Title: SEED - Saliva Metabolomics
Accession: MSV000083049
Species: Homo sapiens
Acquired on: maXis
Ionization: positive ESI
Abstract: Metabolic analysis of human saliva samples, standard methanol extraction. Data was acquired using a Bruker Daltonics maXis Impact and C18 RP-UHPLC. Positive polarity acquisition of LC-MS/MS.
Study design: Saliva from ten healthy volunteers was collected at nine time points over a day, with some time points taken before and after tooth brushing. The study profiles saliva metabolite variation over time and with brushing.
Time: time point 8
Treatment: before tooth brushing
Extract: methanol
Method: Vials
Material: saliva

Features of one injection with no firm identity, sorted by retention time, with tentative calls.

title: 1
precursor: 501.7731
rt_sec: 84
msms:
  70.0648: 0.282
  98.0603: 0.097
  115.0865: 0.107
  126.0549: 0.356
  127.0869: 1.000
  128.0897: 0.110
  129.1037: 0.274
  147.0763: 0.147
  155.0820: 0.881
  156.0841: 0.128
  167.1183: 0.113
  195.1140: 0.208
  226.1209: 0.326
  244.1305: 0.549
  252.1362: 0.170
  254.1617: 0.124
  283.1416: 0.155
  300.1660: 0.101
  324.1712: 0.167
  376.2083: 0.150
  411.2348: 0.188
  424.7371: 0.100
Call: Fragments with one fitting formula: 155.0820 C7H11N2O2+, 147.0763 C5H11N2O3+, 115.0865 C5H11N2O+, 70.0648 C4H8N+. Possible markers: 70.0648 (proline immonium).

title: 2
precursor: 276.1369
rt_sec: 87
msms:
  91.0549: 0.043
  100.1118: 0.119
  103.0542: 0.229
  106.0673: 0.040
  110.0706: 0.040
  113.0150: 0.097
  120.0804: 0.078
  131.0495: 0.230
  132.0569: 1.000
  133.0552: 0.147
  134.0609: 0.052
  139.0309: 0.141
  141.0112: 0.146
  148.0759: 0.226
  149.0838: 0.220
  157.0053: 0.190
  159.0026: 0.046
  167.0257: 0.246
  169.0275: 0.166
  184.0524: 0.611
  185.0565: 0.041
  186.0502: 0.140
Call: Probably not a sample metabolite as such: calcium adduct ion, CaC10H24N2O4+. (p = 0.52)

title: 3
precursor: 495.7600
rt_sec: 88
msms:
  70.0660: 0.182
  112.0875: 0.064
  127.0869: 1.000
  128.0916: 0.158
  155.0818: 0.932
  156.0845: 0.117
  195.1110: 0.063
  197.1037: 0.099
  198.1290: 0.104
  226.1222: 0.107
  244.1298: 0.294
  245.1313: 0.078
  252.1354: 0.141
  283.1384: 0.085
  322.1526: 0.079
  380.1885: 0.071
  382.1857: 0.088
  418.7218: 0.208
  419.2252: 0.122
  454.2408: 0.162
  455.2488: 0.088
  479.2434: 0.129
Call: Fragments with one fitting formula: 70.0660 C4H8N+. Possible markers: 70.0660 (proline immonium).

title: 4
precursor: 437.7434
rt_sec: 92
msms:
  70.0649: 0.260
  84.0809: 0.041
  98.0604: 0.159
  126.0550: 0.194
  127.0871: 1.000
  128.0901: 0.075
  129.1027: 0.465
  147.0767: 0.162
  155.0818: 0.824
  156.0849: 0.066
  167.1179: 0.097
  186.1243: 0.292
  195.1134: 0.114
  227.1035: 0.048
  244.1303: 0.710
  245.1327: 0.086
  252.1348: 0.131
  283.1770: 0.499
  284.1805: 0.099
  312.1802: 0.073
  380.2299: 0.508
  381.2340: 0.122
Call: Fragments with one fitting formula: 147.0767 C5H11N2O3+, 129.1027 C6H13N2O+, 127.0871 C6H11N2O+, 98.0604 C5H8NO+, 70.0649 C4H8N+. Possible markers: 70.0649 (proline immonium).

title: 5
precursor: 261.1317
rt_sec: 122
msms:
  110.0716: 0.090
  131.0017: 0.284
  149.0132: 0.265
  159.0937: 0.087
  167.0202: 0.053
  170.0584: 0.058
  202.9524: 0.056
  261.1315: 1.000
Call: Tentative composition C10H22NaO6+. Another ion of the same compound would help confirm this.

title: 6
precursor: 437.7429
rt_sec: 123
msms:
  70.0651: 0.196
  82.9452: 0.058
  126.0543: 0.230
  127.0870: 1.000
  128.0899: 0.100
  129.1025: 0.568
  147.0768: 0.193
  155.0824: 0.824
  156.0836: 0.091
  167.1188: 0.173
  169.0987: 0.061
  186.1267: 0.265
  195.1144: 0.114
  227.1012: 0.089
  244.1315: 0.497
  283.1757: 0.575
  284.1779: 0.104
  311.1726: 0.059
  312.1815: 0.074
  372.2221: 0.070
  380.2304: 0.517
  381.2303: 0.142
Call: Fragments with one fitting formula: 167.1188 C9H15N2O+, 147.0768 C5H11N2O3+, 70.0651 C4H8N+. Possible markers: 70.0651 (proline immonium).

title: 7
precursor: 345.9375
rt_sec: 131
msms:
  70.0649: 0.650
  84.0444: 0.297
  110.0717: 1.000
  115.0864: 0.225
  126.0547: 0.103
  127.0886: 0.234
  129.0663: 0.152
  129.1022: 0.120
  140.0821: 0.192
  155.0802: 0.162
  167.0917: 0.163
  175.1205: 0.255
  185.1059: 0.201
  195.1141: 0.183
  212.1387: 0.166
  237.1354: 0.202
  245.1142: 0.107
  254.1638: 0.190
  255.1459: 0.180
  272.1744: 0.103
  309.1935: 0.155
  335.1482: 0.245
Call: Fragments with one fitting formula: 140.0821 C6H10N3O+, 129.0663 C5H9N2O2+, 115.0864 C5H11N2O+, 84.0444 C4H6NO+, 70.0649 C4H8N+. Possible markers: 84.0444 (glutamate or glutamine fragment), 70.0649 (proline immonium).

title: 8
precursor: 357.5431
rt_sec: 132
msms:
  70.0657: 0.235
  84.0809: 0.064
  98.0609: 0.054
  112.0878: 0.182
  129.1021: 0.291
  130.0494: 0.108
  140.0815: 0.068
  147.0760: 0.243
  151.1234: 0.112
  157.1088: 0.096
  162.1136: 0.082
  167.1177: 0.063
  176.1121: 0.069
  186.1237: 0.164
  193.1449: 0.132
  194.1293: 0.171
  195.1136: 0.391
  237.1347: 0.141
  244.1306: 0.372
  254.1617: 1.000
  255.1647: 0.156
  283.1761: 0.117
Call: Fragments with one fitting formula: 151.1234 C9H15N2+, 147.0760 C5H11N2O3+, 140.0815 C6H10N3O+, 130.0494 C5H8NO3+, 98.0609 C5H8NO+, 84.0809 C5H10N+, 70.0657 C4H8N+. Possible markers: 70.0657 (proline immonium).

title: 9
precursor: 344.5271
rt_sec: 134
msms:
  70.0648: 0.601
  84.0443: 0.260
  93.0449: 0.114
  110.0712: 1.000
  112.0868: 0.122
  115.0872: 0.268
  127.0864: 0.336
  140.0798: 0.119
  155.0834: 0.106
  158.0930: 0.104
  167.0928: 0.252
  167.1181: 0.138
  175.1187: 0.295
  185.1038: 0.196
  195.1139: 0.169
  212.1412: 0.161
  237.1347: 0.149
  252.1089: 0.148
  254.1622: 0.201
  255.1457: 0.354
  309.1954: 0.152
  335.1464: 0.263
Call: Fragments with one fitting formula: 115.0872 C5H11N2O+, 112.0868 C5H10N3+, 110.0712 C5H8N3+, 93.0449 C5H5N2+, 84.0443 C4H6NO+, 70.0648 C4H8N+. Possible markers: 110.0712 (histidine immonium), 84.0443 (glutamate or glutamine fragment), 70.0648 (proline immonium).

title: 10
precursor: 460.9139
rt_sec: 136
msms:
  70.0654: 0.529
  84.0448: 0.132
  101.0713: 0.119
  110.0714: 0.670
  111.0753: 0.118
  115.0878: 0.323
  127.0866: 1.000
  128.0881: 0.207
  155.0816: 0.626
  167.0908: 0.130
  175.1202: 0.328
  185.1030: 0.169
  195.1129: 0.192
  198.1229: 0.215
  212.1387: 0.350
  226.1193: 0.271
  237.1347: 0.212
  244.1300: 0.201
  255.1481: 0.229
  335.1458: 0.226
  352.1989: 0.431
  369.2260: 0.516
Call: Fragments with one fitting formula: 115.0878 C5H11N2O+, 110.0714 C5H8N3+, 101.0713 C4H9N2O+, 84.0448 C4H6NO+, 70.0654 C4H8N+. Possible markers: 110.0714 (histidine immonium), 70.0654 (proline immonium).

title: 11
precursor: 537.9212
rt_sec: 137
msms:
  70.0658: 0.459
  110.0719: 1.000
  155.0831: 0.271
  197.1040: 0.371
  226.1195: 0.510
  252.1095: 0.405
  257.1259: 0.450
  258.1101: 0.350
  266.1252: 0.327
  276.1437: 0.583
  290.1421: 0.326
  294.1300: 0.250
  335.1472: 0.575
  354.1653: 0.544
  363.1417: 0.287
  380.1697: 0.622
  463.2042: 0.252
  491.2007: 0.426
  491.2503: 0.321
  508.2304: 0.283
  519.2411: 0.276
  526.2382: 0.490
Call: Fragments with one fitting formula: 70.0658 C4H8N+. Possible markers: 70.0658 (proline immonium).

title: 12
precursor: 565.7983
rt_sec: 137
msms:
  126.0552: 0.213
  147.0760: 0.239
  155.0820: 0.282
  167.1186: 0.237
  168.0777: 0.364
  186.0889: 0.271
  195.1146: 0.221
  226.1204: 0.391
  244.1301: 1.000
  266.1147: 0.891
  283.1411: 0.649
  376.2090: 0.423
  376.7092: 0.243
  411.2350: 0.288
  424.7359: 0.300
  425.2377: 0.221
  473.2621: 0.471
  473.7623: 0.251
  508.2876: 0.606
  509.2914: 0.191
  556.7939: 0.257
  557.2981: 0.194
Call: Fragments with one fitting formula: 167.1186 C9H15N2O+, 155.0820 C7H11N2O2+, 147.0760 C5H11N2O3+.

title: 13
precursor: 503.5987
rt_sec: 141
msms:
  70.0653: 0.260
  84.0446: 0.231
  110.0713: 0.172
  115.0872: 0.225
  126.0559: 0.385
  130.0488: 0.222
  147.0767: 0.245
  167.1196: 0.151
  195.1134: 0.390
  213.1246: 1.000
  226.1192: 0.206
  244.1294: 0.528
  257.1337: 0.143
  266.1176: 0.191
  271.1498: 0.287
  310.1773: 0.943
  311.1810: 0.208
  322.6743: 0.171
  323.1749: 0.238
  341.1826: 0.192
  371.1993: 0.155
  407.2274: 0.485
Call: Fragments with one fitting formula: 147.0767 C5H11N2O3+, 126.0559 C6H8NO2+, 115.0872 C5H11N2O+, 110.0713 C5H8N3+, 84.0446 C4H6NO+, 70.0653 C4H8N+. Possible markers: 110.0713 (histidine immonium), 84.0446 (glutamate or glutamine fragment), 70.0653 (proline immonium).

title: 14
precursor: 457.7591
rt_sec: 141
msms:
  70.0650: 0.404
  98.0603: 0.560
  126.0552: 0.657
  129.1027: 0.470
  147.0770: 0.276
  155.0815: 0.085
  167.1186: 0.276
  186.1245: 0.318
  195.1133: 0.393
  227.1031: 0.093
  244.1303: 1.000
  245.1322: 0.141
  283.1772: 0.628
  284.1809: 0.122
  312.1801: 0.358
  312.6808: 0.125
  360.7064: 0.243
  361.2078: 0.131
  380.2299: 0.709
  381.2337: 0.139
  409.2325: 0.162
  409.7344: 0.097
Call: Fragments with one fitting formula: 167.1186 C9H15N2O+, 70.0650 C4H8N+. Possible markers: 70.0650 (proline immonium).

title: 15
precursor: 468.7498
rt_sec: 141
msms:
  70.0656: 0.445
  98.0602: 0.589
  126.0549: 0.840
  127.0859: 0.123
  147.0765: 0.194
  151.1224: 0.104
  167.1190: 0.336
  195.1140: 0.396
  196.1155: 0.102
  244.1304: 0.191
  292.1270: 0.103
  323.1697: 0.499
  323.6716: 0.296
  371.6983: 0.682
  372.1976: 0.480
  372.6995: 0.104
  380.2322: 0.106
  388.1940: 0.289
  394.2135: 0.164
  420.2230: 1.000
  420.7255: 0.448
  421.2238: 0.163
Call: Fragments with one fitting formula: 167.1190 C9H15N2O+, 147.0765 C5H11N2O3+, 70.0656 C4H8N+. Possible markers: 70.0656 (proline immonium).

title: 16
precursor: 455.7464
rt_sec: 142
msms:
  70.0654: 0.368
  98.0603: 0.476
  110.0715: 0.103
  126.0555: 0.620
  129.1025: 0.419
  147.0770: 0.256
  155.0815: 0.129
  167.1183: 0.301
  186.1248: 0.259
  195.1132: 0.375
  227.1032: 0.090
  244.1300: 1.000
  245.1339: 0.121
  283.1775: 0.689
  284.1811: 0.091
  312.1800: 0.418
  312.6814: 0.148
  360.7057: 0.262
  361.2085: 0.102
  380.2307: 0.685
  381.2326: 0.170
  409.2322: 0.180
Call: Fragments with one fitting formula: 126.0555 C6H8NO2+, 70.0654 C4H8N+. Possible markers: 70.0654 (proline immonium).

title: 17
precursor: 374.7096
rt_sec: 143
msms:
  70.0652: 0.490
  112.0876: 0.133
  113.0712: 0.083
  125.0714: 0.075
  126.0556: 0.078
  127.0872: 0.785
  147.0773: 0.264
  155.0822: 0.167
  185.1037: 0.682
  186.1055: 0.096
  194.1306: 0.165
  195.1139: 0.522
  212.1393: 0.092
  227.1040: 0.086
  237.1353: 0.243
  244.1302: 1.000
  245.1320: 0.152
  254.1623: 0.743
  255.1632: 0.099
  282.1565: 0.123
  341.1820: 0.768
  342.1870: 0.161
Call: Fragments with one fitting formula: 127.0872 C6H11N2O+, 126.0556 C6H8NO2+, 125.0714 C6H9N2O+, 113.0712 C5H9N2O+, 70.0652 C4H8N+. Possible markers: 70.0652 (proline immonium).

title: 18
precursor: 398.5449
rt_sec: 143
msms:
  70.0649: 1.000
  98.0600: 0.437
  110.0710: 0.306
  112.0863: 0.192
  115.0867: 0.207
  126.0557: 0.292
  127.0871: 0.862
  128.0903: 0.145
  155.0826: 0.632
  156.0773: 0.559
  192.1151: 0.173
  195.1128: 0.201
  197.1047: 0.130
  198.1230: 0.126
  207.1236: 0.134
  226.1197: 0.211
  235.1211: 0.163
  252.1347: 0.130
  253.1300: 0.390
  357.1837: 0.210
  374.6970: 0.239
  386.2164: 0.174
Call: Fragments with one fitting formula: 127.0871 C6H11N2O+, 126.0557 C6H8NO2+, 115.0867 C5H11N2O+, 112.0863 C5H10N3+, 110.0710 C5H8N3+, 70.0649 C4H8N+. Possible markers: 110.0710 (histidine immonium), 70.0649 (proline immonium).

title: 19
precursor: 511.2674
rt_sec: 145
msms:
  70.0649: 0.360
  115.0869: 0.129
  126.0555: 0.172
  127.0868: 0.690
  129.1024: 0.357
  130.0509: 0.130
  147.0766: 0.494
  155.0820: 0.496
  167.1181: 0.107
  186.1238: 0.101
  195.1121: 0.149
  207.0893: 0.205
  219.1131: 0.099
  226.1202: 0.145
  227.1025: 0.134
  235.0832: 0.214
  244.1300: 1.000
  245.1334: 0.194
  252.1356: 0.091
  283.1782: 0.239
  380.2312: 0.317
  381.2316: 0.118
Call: Fragments with one fitting formula: 155.0820 C7H11N2O2+, 147.0766 C5H11N2O3+, 130.0509 C5H8NO3+, 126.0555 C6H8NO2+, 115.0869 C5H11N2O+, 70.0649 C4H8N+. Possible markers: 70.0649 (proline immonium).

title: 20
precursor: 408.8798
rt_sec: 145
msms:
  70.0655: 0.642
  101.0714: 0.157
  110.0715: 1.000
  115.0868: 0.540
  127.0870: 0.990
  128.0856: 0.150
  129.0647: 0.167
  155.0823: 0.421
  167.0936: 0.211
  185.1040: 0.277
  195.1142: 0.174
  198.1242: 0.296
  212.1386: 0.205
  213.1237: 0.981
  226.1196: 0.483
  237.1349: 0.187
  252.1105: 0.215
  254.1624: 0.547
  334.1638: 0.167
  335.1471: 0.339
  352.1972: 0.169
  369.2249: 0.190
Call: Fragments with one fitting formula: 115.0868 C5H11N2O+, 101.0714 C4H9N2O+, 70.0655 C4H8N+. Possible markers: 70.0655 (proline immonium).

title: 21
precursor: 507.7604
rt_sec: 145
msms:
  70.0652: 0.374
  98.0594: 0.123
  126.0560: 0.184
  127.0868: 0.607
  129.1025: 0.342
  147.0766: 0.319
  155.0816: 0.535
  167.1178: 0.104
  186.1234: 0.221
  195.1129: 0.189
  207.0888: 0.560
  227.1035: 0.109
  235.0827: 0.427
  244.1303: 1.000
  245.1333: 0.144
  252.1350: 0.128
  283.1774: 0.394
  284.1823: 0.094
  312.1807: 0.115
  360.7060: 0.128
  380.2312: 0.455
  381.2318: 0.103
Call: Fragments with one fitting formula: 147.0766 C5H11N2O3+, 126.0560 C6H8NO2+, 70.0652 C4H8N+. Possible markers: 70.0652 (proline immonium).

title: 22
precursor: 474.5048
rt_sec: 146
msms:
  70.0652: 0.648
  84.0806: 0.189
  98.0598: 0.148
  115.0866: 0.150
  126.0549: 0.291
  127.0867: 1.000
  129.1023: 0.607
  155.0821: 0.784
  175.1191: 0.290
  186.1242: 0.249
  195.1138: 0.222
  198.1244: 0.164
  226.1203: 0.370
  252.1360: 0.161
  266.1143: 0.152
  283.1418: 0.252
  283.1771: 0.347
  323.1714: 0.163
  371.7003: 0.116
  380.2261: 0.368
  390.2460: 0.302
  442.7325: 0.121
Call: Fragments with one fitting formula: 155.0821 C7H11N2O2+, 115.0866 C5H11N2O+, 84.0806 C5H10N+, 70.0652 C4H8N+. Possible markers: 84.0806 (lysine or pipecolate immonium), 70.0652 (proline immonium).
